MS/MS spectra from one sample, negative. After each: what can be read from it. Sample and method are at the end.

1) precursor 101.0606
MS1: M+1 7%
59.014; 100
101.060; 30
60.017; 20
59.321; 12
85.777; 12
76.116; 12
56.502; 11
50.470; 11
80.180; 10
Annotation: Likely formula C5H10O2 ([M-H]-, ion C5H9O2-). Estimated probability 0.78. RT = 22.7 min Collision energy 35.
Ranked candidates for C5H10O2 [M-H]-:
  Propyl acetate, CCCOC(C)=O: 0.14
  Isopropyl acetate, CC(=O)OC(C)C: 0.11
  not listed: 0.75
Peak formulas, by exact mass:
  101.060 = C5H9O2- precursor
  59.014 = C2H3O2- loss of C3H6

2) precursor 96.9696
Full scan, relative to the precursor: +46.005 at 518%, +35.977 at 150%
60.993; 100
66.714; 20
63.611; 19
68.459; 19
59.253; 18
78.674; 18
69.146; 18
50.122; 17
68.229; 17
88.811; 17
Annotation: Best ion formula, uncertain: CH2ClO3-. A better scan would help confirm this. Some main peaks are unassigned, so the spectrum may be mixed. RT = 22.7 min Collision energy 35.

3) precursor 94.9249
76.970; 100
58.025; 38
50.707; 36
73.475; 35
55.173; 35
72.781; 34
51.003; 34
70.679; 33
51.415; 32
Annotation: Reads as inorganic or metal-containing ion. A better scan would help confirm this. Estimated probability 0.78. RT = 22.8 min Collision energy 35.

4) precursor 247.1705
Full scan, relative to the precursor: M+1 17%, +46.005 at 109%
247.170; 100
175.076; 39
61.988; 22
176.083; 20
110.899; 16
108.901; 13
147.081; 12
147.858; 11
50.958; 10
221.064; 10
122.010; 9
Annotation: Best ion formula, uncertain: C16H23O2-. RT = 22.8 min Collision energy 35.

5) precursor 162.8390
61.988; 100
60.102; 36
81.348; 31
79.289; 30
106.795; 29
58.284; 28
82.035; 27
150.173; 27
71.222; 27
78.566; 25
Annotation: Reads as inorganic or metal-containing ion. A better scan would help confirm this. Estimated probability 0.78. RT = 22.8 min Collision energy 35.

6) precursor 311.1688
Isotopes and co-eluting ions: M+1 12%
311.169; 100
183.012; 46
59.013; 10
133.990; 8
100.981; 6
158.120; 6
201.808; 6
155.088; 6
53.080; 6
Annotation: Likely formula C17H28O3S ([M-H]-, ion C17H27O3S-). A better scan would help confirm this. Estimated probability 0.93. RT = 22.8 min Collision energy 35.
Ranked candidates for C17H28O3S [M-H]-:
  4-undecan-3-ylbenzenesulfonic acid, CCCCCCCCC(CC)c1ccc(S(=O)(=O)O)cc1: 0.12
  4-undecan-6-ylbenzenesulfonic acid, CCCCCC(CCCCC)c1ccc(S(=O)(=O)O)cc1: 0.10
  C11-LAS, CCCCCCC(CCCC)c1ccc(S(=O)(=O)O)cc1: 0.06
  4-undecan-2-ylbenzenesulfonic acid, CCCCCCCCCC(C)c1ccc(S(=O)(=O)O)cc1: 0.06
  not listed: 0.66
Peak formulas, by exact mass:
  311.169 = C17H27O3S- precursor
  183.012 = C8H7O3S-
  155.088 = C9H15S-
  59.013 = C2H3O2-

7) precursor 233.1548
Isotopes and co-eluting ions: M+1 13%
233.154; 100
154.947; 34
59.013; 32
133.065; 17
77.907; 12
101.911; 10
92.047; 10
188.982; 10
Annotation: Best ion formula, uncertain: C15H21O2-. RT = 22.8 min Collision energy 35.

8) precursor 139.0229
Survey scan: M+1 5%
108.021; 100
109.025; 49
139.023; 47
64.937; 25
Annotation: The ion is C6H4NO3-. The selected precursor is its M+1 isotope peak. RT = 22.8 min Collision energy 35.

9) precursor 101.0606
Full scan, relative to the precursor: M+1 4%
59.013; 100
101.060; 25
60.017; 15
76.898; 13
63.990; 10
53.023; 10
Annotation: Best ion formula, uncertain: C5H9O2-. Estimated probability 0.66. RT = 22.8 min Collision energy 35.
Ranked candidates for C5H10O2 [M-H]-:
  Propyl acetate, CCCOC(C)=O: 0.10
  Isopropyl acetate, CC(=O)OC(C)C: 0.07
  not listed: 0.83
Peak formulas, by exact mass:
  101.060 = C5H9O2- precursor
  59.013 = C2H3O2- loss of C3H6

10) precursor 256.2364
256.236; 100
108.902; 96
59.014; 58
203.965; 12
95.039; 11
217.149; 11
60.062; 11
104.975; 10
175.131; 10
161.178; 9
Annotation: The ion is C16H31O2-. The selected precursor is its M+1 isotope peak. The spectrum may be mixed. RT = 22.8 min Collision energy 35.

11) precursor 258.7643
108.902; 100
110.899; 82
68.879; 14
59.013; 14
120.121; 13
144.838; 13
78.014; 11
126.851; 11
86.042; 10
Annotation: Reads as inorganic or metal-containing ion. Estimated probability 0.80. RT = 22.8 min Collision energy 35.

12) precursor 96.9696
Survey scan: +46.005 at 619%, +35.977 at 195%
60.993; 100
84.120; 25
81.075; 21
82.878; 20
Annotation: Best ion formula, uncertain: CH2ClO3-. A better scan would help confirm this. Estimated probability 0.77. RT = 22.8 min Collision energy 35.
Ranked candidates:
  Carbonic acid, O=C(O)O as [M+Cl]-: 0.20
  chloromethanetriol, OC(O)(O)Cl as [M-H]-: 0.06
  not listed: 0.74
Peak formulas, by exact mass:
  60.993 = CHO3- loss of HCl

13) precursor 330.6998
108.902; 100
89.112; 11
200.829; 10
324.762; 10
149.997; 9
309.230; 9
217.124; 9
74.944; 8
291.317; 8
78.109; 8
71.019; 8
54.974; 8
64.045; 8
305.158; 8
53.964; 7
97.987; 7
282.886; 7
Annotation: Reads as inorganic or metal-containing ion. A better scan would help confirm this. Estimated probability 0.78. RT = 22.8 min Collision energy 35.

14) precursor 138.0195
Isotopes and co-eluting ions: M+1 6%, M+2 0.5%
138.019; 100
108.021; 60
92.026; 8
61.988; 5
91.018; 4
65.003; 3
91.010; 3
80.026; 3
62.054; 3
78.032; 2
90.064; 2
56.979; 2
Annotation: The ion is C6H4NO3-. RT = 22.8 min Collision energy 35.

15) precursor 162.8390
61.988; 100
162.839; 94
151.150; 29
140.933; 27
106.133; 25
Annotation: Reads as inorganic or metal-containing ion. A better scan would help confirm this. Estimated probability 0.78. RT = 22.8 min Collision energy 35.

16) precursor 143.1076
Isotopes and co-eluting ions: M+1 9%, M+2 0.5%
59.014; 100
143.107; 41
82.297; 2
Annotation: Likely formula C8H16O2 ([M-H]-, ion C8H15O2-). A better scan would help confirm this. Estimated probability 0.72. RT = 22.9 min Collision energy 35.
Ranked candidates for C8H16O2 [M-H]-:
  Hexyl acetate, CCCCCCOC(C)=O: 0.22
  not listed: 0.78
Peak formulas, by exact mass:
  143.107 = C8H15O2- precursor
  59.014 = C2H3O2- loss of C6H12

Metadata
Organism: Vibrio cholerae
Acquired on: Thermo Fusion Orbitrap
Study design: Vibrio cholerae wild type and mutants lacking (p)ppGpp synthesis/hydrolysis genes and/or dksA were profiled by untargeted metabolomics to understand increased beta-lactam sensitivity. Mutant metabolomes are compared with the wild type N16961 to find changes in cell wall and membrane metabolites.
Material: bacterial cells
Method: hilic neg
Strain: N16961 background
Sample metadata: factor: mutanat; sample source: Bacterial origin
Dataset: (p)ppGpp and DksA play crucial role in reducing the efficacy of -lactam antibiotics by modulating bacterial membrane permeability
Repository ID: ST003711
